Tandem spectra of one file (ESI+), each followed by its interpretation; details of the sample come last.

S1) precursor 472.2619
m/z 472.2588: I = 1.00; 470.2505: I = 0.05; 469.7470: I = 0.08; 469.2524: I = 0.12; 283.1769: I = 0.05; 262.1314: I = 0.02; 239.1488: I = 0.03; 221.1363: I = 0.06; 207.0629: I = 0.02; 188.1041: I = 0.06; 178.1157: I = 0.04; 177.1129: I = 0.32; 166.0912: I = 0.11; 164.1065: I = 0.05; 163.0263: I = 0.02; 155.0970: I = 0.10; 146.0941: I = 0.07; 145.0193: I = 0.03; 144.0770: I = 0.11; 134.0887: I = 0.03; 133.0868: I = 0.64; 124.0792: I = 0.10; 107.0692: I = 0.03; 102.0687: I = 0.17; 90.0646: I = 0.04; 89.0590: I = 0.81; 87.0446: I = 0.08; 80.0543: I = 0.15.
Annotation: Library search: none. No formula scored well. Fragments with one fitting formula: 89.0590 C4H9O2+, 87.0446 C4H7O2+. RT 154 s.

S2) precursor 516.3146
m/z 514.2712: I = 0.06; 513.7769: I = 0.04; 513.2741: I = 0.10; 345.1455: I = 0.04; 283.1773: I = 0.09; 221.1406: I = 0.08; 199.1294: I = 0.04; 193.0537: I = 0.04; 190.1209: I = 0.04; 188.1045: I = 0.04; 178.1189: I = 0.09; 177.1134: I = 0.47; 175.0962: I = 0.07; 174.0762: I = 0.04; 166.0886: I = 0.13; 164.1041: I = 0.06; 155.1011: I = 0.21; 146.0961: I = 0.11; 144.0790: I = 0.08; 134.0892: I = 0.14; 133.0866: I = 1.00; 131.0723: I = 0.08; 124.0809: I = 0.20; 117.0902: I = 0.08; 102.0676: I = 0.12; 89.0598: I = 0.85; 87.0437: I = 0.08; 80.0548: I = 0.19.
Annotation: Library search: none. No formula scored well. Fragments with one fitting formula: 146.0961 C10H12N+, 133.0866 C6H13O3+, 89.0598 C4H9O2+, 87.0437 C4H7O2+. RT 157 s.

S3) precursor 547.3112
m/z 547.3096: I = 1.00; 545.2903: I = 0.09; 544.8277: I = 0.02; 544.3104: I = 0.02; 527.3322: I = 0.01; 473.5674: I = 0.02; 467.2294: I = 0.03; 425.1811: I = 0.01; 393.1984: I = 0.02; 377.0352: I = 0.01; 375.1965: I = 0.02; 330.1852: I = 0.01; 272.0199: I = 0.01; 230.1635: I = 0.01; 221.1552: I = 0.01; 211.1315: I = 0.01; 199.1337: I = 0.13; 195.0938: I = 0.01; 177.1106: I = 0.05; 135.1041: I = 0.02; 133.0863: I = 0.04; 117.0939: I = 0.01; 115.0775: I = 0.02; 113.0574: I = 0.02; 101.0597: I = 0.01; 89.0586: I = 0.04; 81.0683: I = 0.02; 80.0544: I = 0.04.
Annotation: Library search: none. No formula scored well. Fragments with one fitting formula: 133.0863 C6H13O3+, 101.0597 C5H9O2+. RT 171 s.

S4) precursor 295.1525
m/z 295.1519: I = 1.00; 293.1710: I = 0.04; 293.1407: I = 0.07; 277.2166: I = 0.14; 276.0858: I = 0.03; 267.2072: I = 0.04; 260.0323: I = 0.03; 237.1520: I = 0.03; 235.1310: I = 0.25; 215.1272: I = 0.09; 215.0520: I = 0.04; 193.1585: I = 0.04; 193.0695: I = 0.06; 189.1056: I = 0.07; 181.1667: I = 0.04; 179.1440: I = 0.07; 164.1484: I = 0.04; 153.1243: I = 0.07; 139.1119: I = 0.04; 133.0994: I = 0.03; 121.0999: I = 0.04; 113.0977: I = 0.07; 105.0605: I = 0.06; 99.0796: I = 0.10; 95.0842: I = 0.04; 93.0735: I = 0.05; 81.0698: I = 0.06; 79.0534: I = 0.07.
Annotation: Best ion formula, uncertain: C14H24NaO5+. RT 180 s.

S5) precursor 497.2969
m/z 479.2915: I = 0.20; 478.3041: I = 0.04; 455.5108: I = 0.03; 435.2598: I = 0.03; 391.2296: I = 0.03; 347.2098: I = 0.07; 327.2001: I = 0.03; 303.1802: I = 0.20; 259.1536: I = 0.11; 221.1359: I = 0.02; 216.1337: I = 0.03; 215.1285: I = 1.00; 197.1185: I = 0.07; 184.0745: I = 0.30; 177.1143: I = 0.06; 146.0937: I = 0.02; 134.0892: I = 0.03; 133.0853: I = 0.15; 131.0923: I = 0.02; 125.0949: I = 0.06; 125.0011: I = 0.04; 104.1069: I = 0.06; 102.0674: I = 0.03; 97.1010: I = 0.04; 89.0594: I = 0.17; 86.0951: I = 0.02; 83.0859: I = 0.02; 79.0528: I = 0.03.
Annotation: C23H45O11+; most likely C23H44O11 as [M+H]+. No structure assigned. A better scan would help confirm this. Confidence 0.80. RT 166 s.
Peak formulas, by exact mass: m/z 89.0594 C4H9O2+ | m/z 133.0853 C6H13O3+ | m/z 215.1285 C11H19O4+ | m/z 259.1536 C13H23O5+ | m/z 303.1802 C15H27O6+
Candidates for C23H44O11 [M+H]+, with the chance of each: O=C(CCCCCCCC(=O)OCCOCCOCCOCCO)OCCOCCOCCO (in silico): 6% | O=C(O)CCCCCCCC(=O)OCCOCCOCCOCCOCCOCCOCCO (in silico): 4% | something else: 90%

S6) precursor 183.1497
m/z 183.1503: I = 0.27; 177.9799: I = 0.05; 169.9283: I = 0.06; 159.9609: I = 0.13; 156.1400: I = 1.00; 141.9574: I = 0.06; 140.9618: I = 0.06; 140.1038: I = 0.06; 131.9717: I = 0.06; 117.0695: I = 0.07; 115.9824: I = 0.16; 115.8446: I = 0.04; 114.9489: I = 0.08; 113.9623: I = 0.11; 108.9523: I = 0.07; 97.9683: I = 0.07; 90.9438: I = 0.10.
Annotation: The ion is C10H19N2O+. A better scan would help confirm this. Much of the strong signal is not assigned to this ion. RT 162 s.

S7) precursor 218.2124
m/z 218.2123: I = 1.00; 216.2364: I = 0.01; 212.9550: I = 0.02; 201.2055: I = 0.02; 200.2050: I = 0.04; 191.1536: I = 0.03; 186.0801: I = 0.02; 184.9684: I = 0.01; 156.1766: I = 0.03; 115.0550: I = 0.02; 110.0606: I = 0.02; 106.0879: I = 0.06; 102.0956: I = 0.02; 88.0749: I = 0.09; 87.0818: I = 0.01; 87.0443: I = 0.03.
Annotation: C12H28NO2+; most likely C12H27NO2 as [M+H]+. No structure assigned. RT 157 s.

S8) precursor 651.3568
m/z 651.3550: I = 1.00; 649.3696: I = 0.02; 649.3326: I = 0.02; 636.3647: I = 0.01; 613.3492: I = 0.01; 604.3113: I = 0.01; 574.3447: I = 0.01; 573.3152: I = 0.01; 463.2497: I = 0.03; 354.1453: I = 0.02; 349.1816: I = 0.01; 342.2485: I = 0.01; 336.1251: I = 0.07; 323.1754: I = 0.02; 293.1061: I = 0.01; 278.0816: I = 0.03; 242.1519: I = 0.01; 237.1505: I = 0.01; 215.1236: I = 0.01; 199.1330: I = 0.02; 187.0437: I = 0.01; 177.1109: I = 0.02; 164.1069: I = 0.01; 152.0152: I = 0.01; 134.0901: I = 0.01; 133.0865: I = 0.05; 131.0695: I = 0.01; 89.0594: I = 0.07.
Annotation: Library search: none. No formula scored well. Fragments with one fitting formula: 133.0865 C6H13O3+, 89.0594 C4H9O2+. RT 171 s.

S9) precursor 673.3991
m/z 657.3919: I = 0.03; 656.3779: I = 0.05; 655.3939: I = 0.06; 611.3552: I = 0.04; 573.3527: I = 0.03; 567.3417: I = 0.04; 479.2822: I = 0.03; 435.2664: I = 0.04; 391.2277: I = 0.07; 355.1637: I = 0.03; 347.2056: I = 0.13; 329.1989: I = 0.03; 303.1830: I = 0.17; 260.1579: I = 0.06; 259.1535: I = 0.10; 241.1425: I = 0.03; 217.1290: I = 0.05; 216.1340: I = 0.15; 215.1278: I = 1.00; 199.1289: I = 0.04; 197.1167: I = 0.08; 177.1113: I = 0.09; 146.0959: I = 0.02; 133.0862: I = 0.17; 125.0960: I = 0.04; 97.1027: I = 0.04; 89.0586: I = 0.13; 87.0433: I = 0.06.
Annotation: C31H61O15+; most likely C31H60O15 as [M+H]+. No structure assigned. A better scan would help confirm this. Confidence 0.74. RT 170 s.
Peak formulas, by exact mass: m/z 87.0433 C4H7O2+ | m/z 125.0960 C8H13O+ | m/z 133.0862 C6H13O3+ | m/z 177.1113 C8H17O4+ | m/z 197.1167 C11H17O3+ | m/z 215.1278 C11H19O4+ | m/z 259.1535 C13H23O5+ | m/z 347.2056 C17H31O7+
Candidates for C31H60O15 [M+H]+, with the chance of each: O=C(O)CCCCCCCC(=O)OCCOCCOCCOCCOCCOCCOCCOCCOCCOCCOCCO (in silico): 13% | something else: 87%

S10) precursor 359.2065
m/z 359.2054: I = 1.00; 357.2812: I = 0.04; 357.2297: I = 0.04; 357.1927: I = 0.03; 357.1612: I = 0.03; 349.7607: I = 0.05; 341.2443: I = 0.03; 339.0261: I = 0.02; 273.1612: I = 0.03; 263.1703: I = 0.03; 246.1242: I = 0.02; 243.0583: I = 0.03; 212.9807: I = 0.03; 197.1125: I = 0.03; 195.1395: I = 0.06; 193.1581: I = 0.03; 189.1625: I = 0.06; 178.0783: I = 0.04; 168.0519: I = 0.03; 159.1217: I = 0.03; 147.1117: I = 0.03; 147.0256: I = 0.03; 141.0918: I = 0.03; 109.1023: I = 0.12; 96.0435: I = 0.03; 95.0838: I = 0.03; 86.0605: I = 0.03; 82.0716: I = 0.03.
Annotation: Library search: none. No formula scored well. Fragments with one fitting formula: 147.1117 C6H15N2O2+, 141.0918 C8H13O2+, 86.0605 C4H8NO+. RT 173 s.

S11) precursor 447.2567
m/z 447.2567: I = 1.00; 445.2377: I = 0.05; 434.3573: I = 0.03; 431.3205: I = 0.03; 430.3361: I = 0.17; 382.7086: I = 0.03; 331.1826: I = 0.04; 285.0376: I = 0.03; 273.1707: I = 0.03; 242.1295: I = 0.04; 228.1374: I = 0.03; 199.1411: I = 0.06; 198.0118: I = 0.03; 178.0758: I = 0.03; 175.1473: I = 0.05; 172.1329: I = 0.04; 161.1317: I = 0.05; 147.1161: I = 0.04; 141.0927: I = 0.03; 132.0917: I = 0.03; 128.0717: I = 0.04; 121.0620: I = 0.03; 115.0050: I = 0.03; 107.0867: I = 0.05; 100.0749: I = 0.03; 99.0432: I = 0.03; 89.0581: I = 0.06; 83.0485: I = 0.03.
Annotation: Best ion formula, uncertain: C20H40NaO9+. This ion alone may not settle the call. RT 177 s.

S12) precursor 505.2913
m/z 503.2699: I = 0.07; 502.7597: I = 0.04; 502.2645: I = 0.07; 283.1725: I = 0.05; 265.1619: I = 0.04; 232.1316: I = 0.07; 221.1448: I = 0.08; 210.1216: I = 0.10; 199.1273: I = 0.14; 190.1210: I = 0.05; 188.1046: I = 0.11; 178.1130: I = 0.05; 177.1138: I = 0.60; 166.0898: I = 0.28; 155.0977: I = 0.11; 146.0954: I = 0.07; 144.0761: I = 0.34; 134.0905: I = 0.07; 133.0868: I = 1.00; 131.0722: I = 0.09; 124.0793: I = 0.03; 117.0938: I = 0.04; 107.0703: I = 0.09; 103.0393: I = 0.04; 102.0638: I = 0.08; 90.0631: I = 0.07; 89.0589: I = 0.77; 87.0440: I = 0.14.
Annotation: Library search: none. No formula scored well. Fragments with one fitting formula: 146.0954 C10H12N+, 144.0761 C5H10N3O2+, 107.0703 C4H11O3+, 89.0589 C4H9O2+, 87.0440 C4H7O2+. RT 156 s.

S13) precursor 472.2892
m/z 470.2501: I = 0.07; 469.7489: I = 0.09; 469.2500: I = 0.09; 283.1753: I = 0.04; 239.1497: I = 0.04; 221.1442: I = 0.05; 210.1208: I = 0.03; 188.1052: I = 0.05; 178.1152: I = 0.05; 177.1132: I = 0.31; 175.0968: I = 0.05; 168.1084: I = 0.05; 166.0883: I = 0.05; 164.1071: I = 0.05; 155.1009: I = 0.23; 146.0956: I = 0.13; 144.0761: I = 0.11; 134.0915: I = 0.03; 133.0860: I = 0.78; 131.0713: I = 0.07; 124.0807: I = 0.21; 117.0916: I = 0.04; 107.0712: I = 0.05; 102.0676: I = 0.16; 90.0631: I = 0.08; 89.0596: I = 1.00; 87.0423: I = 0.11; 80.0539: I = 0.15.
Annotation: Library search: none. No formula scored well. Fragments with one fitting formula: 164.1071 C10H14NO+, 146.0956 C10H12N+, 144.0761 C5H10N3O2+, 133.0860 C6H13O3+, 89.0596 C4H9O2+. RT 155 s.

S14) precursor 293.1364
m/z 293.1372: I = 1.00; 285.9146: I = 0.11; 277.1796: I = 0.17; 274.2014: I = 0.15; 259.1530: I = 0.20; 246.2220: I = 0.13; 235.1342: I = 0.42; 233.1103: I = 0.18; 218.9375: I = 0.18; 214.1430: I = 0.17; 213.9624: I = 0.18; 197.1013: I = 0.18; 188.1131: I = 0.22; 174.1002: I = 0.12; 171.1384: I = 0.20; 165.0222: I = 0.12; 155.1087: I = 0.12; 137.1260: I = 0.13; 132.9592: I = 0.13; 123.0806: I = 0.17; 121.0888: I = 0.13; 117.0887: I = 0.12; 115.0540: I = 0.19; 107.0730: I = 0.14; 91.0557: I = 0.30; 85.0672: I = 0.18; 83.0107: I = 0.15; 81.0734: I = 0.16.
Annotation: The ion is C14H22NaO5+. A better scan would help confirm this. RT 174 s.

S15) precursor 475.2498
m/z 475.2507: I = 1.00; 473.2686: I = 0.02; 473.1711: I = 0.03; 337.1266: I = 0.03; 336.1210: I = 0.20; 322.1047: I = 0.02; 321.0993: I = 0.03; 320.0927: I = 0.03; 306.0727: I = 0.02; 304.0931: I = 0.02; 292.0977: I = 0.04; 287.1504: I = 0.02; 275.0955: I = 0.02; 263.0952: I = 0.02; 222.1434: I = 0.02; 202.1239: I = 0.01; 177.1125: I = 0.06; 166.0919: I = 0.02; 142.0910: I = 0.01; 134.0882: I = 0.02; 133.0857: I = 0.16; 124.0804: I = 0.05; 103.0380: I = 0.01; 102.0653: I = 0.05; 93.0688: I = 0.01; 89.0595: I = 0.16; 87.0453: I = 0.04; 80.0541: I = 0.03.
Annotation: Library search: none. No formula scored well. Fragments with one fitting formula: 103.0380 C4H7O3+, 102.0653 C3H8N3O+, 93.0688 C7H9+, 89.0595 C4H9O2+. RT 164 s.

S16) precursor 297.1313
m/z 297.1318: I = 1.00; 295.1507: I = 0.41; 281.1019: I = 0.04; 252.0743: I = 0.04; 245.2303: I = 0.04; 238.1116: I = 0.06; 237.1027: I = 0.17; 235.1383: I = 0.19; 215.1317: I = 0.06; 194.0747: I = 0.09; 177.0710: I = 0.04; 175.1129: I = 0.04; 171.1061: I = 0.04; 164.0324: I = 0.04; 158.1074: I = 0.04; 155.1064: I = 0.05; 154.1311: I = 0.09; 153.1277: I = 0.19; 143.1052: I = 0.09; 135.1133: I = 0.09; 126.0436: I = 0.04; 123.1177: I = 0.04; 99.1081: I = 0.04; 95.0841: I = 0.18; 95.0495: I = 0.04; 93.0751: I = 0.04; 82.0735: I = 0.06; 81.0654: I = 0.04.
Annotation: Best ion formula, uncertain: C13H22NaO6+. A better scan would help confirm this. RT 178 s.

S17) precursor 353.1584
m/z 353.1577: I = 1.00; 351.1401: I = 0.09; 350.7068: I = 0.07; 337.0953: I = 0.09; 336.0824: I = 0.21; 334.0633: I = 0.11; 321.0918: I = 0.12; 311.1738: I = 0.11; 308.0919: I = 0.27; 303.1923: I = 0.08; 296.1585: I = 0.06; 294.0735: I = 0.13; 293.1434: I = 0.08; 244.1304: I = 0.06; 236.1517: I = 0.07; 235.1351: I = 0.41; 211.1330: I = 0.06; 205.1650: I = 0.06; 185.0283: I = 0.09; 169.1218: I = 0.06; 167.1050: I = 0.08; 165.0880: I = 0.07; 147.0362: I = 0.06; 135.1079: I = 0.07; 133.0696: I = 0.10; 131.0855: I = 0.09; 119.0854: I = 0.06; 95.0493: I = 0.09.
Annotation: Best ion formula, uncertain: C16H26NaO7+. A better scan would help confirm this. RT 176 s.

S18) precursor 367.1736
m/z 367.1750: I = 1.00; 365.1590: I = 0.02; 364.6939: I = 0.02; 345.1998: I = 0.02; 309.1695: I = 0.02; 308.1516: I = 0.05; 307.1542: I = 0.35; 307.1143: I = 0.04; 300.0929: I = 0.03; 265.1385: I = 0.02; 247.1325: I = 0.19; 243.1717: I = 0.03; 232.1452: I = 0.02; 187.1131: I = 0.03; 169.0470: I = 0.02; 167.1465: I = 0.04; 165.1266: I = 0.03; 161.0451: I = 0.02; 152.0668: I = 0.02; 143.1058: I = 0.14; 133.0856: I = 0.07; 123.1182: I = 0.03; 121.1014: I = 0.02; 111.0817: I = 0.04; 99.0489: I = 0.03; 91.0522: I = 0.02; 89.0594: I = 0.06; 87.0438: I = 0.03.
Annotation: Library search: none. Ranked ion formulas (unconfirmed): C17H28NaO7+ (score 0.14, explains 61%). Fragments with one fitting formula: 121.1014 C9H13+, 89.0594 C4H9O2+, 87.0438 C4H7O2+. RT 180 s.

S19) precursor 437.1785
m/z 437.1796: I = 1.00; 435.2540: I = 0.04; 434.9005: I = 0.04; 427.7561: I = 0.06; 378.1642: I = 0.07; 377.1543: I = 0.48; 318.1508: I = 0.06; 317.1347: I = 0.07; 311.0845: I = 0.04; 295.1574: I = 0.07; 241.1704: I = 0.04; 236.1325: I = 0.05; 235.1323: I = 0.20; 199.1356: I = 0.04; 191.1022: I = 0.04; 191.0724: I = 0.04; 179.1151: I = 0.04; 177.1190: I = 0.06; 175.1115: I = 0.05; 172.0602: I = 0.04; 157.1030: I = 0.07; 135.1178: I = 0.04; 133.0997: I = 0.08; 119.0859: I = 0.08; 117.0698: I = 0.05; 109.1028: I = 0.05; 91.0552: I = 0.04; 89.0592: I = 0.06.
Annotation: Best ion formula, uncertain: C20H30NaO9+. A better scan would help confirm this. RT 174 s.

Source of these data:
Organism: Homo sapiens
MS platform: maXis
Preparation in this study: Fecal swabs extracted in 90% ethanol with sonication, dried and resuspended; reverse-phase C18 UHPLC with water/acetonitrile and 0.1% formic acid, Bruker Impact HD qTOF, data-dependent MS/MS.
Material: feces (swab extract)
Extract: 90% ethanol
Study: AMG 500 09202016
Keywords: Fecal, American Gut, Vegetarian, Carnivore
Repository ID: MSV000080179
